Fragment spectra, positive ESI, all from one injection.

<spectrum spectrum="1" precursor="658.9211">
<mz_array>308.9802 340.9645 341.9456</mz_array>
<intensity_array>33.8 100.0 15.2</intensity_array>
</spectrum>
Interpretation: Reads as inorganic or metal-containing ion. (p = 0.65). Eluted at 6.7 min.

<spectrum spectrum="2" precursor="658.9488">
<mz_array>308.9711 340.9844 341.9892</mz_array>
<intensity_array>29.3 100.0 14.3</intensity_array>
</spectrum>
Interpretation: Reads as inorganic or metal-containing ion. (p = 0.65). Eluted at 6.8 min.

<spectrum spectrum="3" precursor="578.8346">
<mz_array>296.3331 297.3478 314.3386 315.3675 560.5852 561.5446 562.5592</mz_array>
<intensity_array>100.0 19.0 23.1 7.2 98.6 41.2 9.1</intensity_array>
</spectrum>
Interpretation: Reads as inorganic or metal-containing ion. (p = 0.80). Eluted at 17.3 min.

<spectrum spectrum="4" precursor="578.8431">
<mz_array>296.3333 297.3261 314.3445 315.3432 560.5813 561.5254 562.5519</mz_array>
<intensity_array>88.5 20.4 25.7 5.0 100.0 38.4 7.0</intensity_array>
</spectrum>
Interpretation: Reads as inorganic or metal-containing ion. (p = 0.80). Eluted at 17.4 min.

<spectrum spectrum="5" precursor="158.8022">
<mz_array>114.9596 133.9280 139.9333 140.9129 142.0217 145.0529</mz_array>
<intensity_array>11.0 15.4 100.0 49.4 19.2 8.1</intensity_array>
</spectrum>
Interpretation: Reads as inorganic or metal-containing ion. (p = 0.65). Eluted at 19.1 min.

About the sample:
Organism: Fungi
MS platform: amaZon X
Preparation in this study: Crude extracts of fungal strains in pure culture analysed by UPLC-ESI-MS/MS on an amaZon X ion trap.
Sample metadata: method: UPLC-ESI-MS/MS, amaZon X; setting: root endosphere isolate; material: crude extract of pure fungal culture
Title: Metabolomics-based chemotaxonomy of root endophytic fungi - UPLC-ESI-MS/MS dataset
Keywords: Endophytes, Fungi
